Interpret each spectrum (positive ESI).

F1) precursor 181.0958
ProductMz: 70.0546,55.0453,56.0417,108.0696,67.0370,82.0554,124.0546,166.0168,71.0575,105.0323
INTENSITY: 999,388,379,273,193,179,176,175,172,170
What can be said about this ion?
Tentative composition C9H13N2O2+. A better scan would help confirm this. Some main peaks are unassigned, so the spectrum may be mixed. tR 0.6 min.

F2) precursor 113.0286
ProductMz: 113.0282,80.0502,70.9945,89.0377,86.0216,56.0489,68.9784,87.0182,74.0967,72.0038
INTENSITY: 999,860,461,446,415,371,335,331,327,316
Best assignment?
Fragments with one fitting formula: 80.0502 C5H6N+. tR 0.6 min.

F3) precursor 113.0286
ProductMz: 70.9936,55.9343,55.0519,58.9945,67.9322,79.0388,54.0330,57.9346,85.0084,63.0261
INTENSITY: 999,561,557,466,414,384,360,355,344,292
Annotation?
Fragments with one fitting formula: 54.0330 C3H4N+. tR 0.6 min.

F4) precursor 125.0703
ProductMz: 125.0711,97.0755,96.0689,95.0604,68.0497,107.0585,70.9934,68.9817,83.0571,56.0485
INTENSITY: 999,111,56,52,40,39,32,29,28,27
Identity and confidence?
Ion C6H9N2O+, likely [M+H]+ of C6H8N2O; structure open. tR 0.6 min.
Peak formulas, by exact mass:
56.0485: C3H6N+ (loss of C3H3NO)
68.0497: C4H6N+ (loss of C2H3NO)
95.0604: C5H7N2+ (loss of CH2O)
97.0755: C5H9N2+ (loss of CO)
107.0585: C6H7N2+ (loss of H2O)
125.0711: C6H9N2O+ precursor
Chance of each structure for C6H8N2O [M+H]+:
Cn1cnc(CC=O)c1 0.17
other 0.83

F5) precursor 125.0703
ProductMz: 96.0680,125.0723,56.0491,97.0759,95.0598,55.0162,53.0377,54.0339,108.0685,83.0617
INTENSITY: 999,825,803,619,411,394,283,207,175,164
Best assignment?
Ranked ion formulas (unconfirmed): C6H9N2O+ (76% of fragment height). If right, neutral C6H8N2O, [M+H]+. Under C6H9N2O+: assigned ions: 97.0759 C5H9N2+, 95.0598 C5H7N2+, 83.0617 C4H7N2+, 56.0491 C3H6N+, 55.0162 C3H3O+, 54.0339 C3H4N+, 53.0377 C4H5+. Losses from the precursor: CO to 97.0759, CH2O to 95.0598. tR 0.6 min.

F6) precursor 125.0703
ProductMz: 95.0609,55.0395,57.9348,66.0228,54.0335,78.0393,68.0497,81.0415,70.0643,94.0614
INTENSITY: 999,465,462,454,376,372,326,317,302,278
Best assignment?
Ion C6H9N2O+, likely [M+H]+ of C6H8N2O; structure open. Some main peaks are unassigned, so the spectrum may be mixed. tR 0.6 min.

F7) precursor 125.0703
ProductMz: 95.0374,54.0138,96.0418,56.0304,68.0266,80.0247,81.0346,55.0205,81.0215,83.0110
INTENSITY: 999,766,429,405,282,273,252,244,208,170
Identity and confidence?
Tentative composition C6H9N2O+. Some main peaks are unassigned, so the spectrum may be mixed. tR 0.7 min.

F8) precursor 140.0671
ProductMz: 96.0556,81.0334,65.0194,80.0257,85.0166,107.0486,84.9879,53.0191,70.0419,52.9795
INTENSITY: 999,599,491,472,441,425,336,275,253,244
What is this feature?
Tentative composition C5H11NNaO2+. Another ion of the same compound would help confirm this. Some main peaks are unassigned, so the spectrum may be mixed. tR 0.7 min.

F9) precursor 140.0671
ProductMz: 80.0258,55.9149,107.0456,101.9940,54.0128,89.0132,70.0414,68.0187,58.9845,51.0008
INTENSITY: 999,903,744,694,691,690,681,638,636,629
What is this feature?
Tentative composition C5H11NNaO2+. A better scan would help confirm this. Some main peaks are unassigned, so the spectrum may be mixed. tR 0.7 min.

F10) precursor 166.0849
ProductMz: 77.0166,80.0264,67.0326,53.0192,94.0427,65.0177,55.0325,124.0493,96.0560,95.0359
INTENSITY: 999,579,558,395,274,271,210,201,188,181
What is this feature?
Tentative composition C9H12NO2+. Some main peaks are unassigned, so the spectrum may be mixed. tR 0.7 min.

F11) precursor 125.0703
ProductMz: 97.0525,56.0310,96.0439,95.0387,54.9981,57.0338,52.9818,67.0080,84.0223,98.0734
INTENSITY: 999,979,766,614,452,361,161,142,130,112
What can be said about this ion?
Composition C6H9N2O+; not identified further. A better scan would help confirm this. tR 0.7 min.

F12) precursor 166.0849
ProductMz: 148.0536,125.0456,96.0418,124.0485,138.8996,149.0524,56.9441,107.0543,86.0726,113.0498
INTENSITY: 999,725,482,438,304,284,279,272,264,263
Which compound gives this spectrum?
Tentative composition C9H12NO2+. tR 0.7 min.

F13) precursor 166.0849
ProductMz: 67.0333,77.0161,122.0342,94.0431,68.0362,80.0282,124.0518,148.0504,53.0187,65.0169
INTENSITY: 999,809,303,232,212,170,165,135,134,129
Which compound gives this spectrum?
Tentative composition C9H12NO2+. A better scan would help confirm this. Some main peaks are unassigned, so the spectrum may be mixed. tR 0.8 min.

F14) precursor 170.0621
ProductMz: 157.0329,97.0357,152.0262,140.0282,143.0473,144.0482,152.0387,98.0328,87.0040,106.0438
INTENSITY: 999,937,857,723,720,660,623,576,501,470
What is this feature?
Tentative composition C8H12NOS+. A better scan would help confirm this. tR 0.8 min.

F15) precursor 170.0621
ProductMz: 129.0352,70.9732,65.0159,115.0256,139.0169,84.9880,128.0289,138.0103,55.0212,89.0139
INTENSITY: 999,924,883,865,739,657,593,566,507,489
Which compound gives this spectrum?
Tentative composition C8H12NOS+. A better scan would help confirm this. Some main peaks are unassigned, so the spectrum may be mixed. tR 0.8 min.

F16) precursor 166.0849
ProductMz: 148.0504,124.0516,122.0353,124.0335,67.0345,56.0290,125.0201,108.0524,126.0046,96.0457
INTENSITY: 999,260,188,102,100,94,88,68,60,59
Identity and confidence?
Tentative composition C9H12NO2+. tR 0.8 min.

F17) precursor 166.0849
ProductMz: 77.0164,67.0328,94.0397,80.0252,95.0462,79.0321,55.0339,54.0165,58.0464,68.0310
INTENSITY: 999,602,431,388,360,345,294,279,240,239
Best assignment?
Tentative composition C9H12NO2+. Some main peaks are unassigned, so the spectrum may be mixed. tR 0.8 min.

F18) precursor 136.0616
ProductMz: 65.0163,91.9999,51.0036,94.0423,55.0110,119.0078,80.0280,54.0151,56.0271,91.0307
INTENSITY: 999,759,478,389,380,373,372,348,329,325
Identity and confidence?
Tentative composition C5H6N5+. Some main peaks are unassigned, so the spectrum may be mixed. tR 0.8 min.

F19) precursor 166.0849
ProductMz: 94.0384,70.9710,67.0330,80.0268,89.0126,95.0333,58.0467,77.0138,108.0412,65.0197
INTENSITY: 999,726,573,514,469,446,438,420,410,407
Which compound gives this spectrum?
Tentative composition C9H12NO2+. Some main peaks are unassigned, so the spectrum may be mixed. tR 0.8 min.

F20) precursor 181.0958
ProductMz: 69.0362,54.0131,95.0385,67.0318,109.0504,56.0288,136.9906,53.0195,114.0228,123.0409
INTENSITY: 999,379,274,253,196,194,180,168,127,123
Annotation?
Tentative composition C9H13N2O2+. A better scan would help confirm this. Some main peaks are unassigned, so the spectrum may be mixed. tR 0.8 min.

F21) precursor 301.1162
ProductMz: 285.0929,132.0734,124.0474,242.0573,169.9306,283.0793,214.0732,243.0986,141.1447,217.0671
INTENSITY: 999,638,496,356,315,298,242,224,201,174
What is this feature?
Tentative composition C16H17N2O4+. A better scan would help confirm this. tR 0.9 min.

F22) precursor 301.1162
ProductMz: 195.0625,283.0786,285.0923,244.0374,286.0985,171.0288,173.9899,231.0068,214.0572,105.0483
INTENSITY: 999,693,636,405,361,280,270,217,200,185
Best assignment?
Tentative composition C16H17N2O4+. A better scan would help confirm this. tR 0.9 min.

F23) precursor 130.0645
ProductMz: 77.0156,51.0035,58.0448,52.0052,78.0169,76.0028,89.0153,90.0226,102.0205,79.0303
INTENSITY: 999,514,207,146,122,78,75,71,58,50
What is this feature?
Tentative composition C9H8N+. A better scan would help confirm this. Some main peaks are unassigned, so the spectrum may be mixed. tR 0.9 min.

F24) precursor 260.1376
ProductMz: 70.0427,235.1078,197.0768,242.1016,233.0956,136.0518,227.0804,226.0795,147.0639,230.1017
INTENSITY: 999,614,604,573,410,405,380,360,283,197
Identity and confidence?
Tentative composition C14H18N3O2+. Another ion of the same compound would help confirm this. tR 0.9 min.

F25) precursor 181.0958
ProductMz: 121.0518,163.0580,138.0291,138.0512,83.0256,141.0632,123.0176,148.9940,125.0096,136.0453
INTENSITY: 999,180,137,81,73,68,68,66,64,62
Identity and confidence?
Tentative composition C9H13N2O2+. A better scan would help confirm this. tR 0.9 min.
Peak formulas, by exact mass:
123.0176: C5H3N2O2+ (loss of C4H10)

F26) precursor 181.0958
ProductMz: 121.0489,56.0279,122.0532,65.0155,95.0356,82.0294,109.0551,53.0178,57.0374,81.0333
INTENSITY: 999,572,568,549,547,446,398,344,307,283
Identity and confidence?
Tentative composition C9H13N2O2+. A better scan would help confirm this. Some main peaks are unassigned, so the spectrum may be mixed. tR 0.9 min.

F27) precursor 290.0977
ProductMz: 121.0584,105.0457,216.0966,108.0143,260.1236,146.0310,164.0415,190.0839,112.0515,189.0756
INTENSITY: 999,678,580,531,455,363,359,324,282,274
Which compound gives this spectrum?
Losses from the precursor: C2H2O3 to 216.0966. tR 1.0 min.

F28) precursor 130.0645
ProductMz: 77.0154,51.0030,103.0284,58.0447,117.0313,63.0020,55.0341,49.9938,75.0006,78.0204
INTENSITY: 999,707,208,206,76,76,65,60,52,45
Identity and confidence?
Composition C9H8N+; not identified further. A better scan would help confirm this. Some main peaks are unassigned, so the spectrum may be mixed. tR 1.0 min.

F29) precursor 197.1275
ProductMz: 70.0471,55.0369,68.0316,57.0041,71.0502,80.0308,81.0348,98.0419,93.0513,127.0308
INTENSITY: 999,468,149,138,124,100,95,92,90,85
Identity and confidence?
Composition C10H17N2O2+; not identified further. A better scan would help confirm this. Some main peaks are unassigned, so the spectrum may be mixed. tR 1.0 min.

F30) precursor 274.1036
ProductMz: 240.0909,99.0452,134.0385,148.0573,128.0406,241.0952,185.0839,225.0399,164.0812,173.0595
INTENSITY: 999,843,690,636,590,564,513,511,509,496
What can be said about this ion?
Fragments with one fitting formula: 99.0452 C5H7O2+. tR 1.0 min.

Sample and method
Species: Antarctic bacteria
MS platform: Agilent QTOF
Study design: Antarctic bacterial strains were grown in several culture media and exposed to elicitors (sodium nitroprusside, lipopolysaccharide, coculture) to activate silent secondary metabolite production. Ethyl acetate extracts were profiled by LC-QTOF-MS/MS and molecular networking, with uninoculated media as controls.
Treatment: sodium nitroprusside (SNP)
Medium: R2YE
Dataset: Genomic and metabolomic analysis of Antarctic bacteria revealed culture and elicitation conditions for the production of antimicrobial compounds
